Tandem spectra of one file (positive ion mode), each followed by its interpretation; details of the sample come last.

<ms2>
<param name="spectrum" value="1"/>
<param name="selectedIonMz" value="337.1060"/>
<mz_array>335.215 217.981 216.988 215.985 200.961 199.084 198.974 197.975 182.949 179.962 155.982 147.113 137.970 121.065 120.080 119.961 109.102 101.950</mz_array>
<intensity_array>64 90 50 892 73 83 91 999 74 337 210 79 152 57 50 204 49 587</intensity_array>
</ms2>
Fragments with one fitting formula: 121.065 C8H9O+, 120.080 C8H10N+. Observed at 4.0 min.

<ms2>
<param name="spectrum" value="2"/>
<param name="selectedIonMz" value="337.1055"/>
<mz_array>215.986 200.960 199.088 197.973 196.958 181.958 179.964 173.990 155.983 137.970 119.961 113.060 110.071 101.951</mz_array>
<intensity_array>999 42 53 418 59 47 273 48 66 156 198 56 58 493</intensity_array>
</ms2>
Fragments with one fitting formula: 113.060 C6H9O2+, 110.071 C5H8N3+. Observed at 4.1 min.

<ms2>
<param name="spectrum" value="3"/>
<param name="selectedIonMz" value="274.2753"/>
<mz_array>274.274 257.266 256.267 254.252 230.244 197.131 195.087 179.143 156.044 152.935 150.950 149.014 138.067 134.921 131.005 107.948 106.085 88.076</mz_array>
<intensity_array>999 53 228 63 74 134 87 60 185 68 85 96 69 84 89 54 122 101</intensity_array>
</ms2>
Composition C16H36NO2+; not identified further. A better scan would help confirm this. Observed at 4.3 min.

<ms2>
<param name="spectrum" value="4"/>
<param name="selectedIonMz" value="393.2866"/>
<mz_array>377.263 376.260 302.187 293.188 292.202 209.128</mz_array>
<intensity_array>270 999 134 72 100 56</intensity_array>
<annotation>"" "C21H34N3O3+ (NH3 lost)" "C19H26O3+•" "" "C16H26N3O2+" "C11H17N2O2+"</annotation>
</ms2>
[M+NH4]+ of C21H33N3O3; best candidate, uncertain: CC(C)(C)C(=O)Nc1cc(NC(=O)C(C)(C)C)cc(NC(=O)C(C)(C)C)c1. Likely class: Benzene and substituted derivatives. Observed at 4.4 min.
Possible structures for C21H33N3O3 [M+NH4]+ (probability): CC(C)(C)C(=O)Nc1cc(NC(=O)C(C)(C)C)cc(NC(=O)C(C)(C)C)c1, p=0.67; N-[3,5-bis(2-methylbutanoylamino)phenyl]-2-methylbutanamide, CCC(C)C(=O)Nc1cc(NC(=O)C(C)CC)cc(NC(=O)C(C)CC)c1, p=0.05; none of these, p=0.28

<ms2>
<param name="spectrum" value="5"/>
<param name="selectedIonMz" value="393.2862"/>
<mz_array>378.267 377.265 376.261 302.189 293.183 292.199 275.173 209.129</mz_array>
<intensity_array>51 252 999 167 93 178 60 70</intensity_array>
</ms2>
Composition C21H37N4O3+; not identified further. This ion alone may not settle the call. Observed at 4.5 min.

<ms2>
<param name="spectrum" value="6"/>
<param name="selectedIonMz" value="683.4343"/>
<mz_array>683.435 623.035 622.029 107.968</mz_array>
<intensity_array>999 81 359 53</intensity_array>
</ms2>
Tentative composition C35H64NaO11+. This ion alone may not settle the call. Observed at 5.4 min.

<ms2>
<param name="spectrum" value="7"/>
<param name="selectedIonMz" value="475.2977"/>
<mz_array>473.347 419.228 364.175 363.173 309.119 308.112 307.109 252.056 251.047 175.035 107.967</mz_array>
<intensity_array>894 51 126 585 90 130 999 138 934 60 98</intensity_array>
<annotation>"" "" "" "C20H28O4P+" "" "" "C16H20O4P+" "" "C12H12O4P+" "" ""</annotation>
</ms2>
[M+H]+ of C28H43O4P; best candidate, uncertain: bis(2,4-ditert-butylphenyl) hydrogen phosphate, CC(C)(C)c1ccc(OP(=O)(O)Oc2ccc(C(C)(C)C)cc2C(C)(C)C)c(C(C)(C)C)c1. Observed at 5.6 min.
Possible structures for C28H43O4P [M+H]+ (probability): bis(2,4-ditert-butylphenyl) hydrogen phosphate, CC(C)(C)c1ccc(OP(=O)(O)Oc2ccc(C(C)(C)C)cc2C(C)(C)C)c(C(C)(C)C)c1, p=0.56; none of these, p=0.44

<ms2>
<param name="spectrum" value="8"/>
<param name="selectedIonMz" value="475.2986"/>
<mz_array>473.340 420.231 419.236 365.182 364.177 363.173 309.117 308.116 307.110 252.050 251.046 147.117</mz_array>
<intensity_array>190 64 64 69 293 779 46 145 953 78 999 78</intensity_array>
<annotation>"" "" "C24H36O4P+ (C4H8 lost)" "" "" "C20H28O4P+" "" "C16H21O4P+•" "C16H20O4P+" "" "C12H12O4P+" "C11H15+"</annotation>
</ms2>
Ion C28H44O4P+, likely [M+H]+ of C28H43O4P; structure open. Observed at 5.6 min.
Possible structures for C28H43O4P [M+H]+ (probability): bis(2,4-ditert-butylphenyl) hydrogen phosphate, CC(C)(C)c1ccc(OP(=O)(O)Oc2ccc(C(C)(C)C)cc2C(C)(C)C)c(C(C)(C)C)c1, p=0.30; bis(2,6-ditert-butylphenyl) hydrogen phosphate, CC(C)(C)c1cccc(C(C)(C)C)c1OP(=O)(O)Oc1c(C(C)(C)C)cccc1C(C)(C)C, p=0.07; CC(C)(C)CC(C)(C)c1ccc(OP(=O)(O)Oc2ccc(C(C)(C)CC(C)(C)C)cc2)cc1, p=0.04; bis(3,5-ditert-butylphenyl) hydrogen phosphate, CC(C)(C)c1cc(OP(=O)(O)Oc2cc(C(C)(C)C)cc(C(C)(C)C)c2)cc(C(C)(C)C)c1, p=0.03; none of these, p=0.56

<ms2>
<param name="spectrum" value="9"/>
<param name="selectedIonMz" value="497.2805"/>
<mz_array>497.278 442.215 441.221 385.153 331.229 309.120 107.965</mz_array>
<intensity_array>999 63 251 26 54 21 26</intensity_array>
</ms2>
Tentative composition C24H41N4O5S+. A better scan would help confirm this. Observed at 5.7 min.

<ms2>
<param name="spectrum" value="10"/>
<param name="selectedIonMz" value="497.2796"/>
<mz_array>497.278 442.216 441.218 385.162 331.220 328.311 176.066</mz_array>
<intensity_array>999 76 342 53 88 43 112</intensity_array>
<annotation>"C24H41N4O5S+ precursor" "" "C20H33N4O5S+ (C4H8 lost)" "" "C20H31N2S+" "" "C5H10N3O4+"</annotation>
</ms2>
[M+H]+ of C24H40N4O5S; best candidate, uncertain: Cc1c(C)c(S(=O)(=O)NC(N)=NCCCC(N)C(=O)OC(C)(C)C)c(C)c2c1OC(C)(C)CC2. A better scan would help confirm this. Observed at 5.7 min.
Possible structures for C24H40N4O5S [M+H]+ (probability): Cc1c(C)c(S(=O)(=O)NC(N)=NCCCC(N)C(=O)OC(C)(C)C)c(C)c2c1OC(C)(C)CC2, p=0.62; none of these, p=0.38

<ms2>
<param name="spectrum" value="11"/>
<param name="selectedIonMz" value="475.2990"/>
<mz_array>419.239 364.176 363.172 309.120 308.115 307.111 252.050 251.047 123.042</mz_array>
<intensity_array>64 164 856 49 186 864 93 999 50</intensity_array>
<annotation>"" "" "C20H28O4P+" "" "" "" "" "C12H12O4P+" ""</annotation>
</ms2>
Ion C28H44O4P+, likely [M+H]+ of C28H43O4P; structure open. A better scan would help confirm this. Observed at 5.7 min.
Possible structures for C28H43O4P [M+H]+ (probability): bis(2,4-ditert-butylphenyl) hydrogen phosphate, CC(C)(C)c1ccc(OP(=O)(O)Oc2ccc(C(C)(C)C)cc2C(C)(C)C)c(C(C)(C)C)c1, p=0.40; none of these, p=0.60

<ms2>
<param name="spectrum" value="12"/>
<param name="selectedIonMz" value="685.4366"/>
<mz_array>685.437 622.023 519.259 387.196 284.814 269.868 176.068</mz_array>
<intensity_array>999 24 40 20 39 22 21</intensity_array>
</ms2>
Composition C42H63NaO4P+; not identified further. This ion alone may not settle the call. Observed at 6.6 min.

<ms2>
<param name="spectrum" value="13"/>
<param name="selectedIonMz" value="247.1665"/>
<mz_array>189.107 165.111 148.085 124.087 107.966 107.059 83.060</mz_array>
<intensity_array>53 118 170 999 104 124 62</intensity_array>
<annotation>"" "" "" "C6H10N3+" "" "" "C4H7N2+"</annotation>
</ms2>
Composition C12H19N6+; not identified further. A better scan would help confirm this. Observed at 6.7 min.

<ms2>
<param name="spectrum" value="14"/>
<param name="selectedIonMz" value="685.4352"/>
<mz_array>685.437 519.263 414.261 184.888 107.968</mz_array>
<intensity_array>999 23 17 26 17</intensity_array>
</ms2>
Tentative composition C42H63NaO4P+. This ion alone may not settle the call. Observed at 6.8 min.

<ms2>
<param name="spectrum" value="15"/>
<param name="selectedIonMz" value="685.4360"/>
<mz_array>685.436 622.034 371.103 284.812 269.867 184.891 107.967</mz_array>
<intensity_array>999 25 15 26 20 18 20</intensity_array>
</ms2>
Tentative composition C42H63NaO4P+. This ion alone may not settle the call. Observed at 6.8 min.

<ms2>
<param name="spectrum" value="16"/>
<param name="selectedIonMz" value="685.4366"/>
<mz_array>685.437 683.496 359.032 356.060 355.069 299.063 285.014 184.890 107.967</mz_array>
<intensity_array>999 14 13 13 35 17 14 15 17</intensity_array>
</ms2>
Likely siloxane background ion. A better scan would help confirm this. Observed at 6.9 min.

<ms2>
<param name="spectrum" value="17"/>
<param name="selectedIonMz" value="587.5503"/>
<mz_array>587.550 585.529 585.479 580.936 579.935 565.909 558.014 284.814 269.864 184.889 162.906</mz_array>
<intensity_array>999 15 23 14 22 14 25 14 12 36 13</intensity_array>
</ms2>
Likely inorganic or metal-containing ion. Observed at 7.1 min.

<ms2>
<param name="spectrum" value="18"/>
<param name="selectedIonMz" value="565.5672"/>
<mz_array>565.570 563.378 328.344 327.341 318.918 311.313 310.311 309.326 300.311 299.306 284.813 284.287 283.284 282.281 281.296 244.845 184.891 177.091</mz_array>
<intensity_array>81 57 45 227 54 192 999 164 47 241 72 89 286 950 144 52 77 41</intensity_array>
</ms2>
Tentative composition C36H73N2O2+. The call may need more than this one scan. Observed at 7.2 min.

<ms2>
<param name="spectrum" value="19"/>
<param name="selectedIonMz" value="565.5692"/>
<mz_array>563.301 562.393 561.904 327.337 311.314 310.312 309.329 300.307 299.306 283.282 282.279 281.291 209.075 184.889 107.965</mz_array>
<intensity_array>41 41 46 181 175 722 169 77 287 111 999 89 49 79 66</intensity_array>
<annotation>"" "" "" "C20H43N2O+" "" "" "" "" "C18H39N2O+" "" "C18H36NO+" "" "" "" ""</annotation>
</ms2>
Tentative composition C36H73N2O2+. The call may need more than this one scan. Observed at 7.2 min.
Possible structures for C36H72N2O2 [M+H]+ (probability): N-[2-(hexadecanoylamino)ethyl]octadecanamide, CCCCCCCCCCCCCCCCCC(=O)NCCNC(=O)CCCCCCCCCCCCCCC, p=0.10; CCCCCCCCCCCCCCCC(=O)NCCN(CC)C(=O)CCCCCCCCCCCCCCC (in silico), p=0.04; none of these, p=0.86

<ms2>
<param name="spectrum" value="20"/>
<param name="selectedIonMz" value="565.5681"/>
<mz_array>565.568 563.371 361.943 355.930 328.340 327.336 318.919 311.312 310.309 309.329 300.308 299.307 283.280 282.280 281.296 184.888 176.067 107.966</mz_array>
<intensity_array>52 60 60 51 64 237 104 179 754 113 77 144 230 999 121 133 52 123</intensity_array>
<annotation>"C36H73N2O2+ precursor" "" "" "" "" "C20H43N2O+" "" "" "C20H40NO+" "" "" "C18H39N2O+" "" "C18H36NO+" "C18H37N2+" "" "" ""</annotation>
</ms2>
Tentative composition C36H73N2O2+. The call may need more than this one scan. Observed at 7.2 min.
Possible structures for C36H72N2O2 [M+H]+ (probability): N-[2-(hexadecanoylamino)ethyl]octadecanamide, CCCCCCCCCCCCCCCCCC(=O)NCCNC(=O)CCCCCCCCCCCCCCC, p=0.11; CCCCCCCCCCCCCCCC(=O)NCCN(CC)C(=O)CCCCCCCCCCCCCCC (in silico), p=0.05; none of these, p=0.84

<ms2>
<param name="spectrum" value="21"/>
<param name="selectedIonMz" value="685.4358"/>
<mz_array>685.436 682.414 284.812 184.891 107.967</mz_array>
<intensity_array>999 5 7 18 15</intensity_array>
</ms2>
Likely siloxane background ion. A better scan would help confirm this. Observed at 7.3 min.

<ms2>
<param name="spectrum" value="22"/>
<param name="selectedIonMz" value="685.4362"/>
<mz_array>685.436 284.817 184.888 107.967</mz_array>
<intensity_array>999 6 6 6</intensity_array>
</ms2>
Likely siloxane background ion. A better scan would help confirm this. Observed at 7.4 min.

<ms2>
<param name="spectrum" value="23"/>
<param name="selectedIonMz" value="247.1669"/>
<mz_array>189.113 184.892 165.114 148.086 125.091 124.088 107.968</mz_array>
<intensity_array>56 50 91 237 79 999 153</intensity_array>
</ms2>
Composition C12H19N6+; not identified further. A better scan would help confirm this. Observed at 7.4 min.

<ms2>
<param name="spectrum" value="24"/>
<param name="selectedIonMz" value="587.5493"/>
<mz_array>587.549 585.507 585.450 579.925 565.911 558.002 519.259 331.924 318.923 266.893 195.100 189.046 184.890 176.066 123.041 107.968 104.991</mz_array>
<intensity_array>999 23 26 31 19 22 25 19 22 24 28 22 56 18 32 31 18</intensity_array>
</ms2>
Likely inorganic or metal-containing ion. A better scan would help confirm this. Observed at 7.6 min.

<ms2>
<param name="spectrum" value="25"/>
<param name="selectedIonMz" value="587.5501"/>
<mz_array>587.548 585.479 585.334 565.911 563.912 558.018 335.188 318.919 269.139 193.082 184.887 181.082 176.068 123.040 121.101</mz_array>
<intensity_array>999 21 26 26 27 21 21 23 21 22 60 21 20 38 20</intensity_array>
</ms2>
Likely inorganic or metal-containing ion. A better scan would help confirm this. Observed at 7.7 min.

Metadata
Organism: Bacteroides thetaiotaomicron
Instrument: impact HD
Time: 48 h
Medium: diluted BHI
Setting: anaerobic
Treatment: reference chemical compound mix
Strain: VPI-5482
Material: bacterial culture
Extract: methanol-water (1:1)
Study: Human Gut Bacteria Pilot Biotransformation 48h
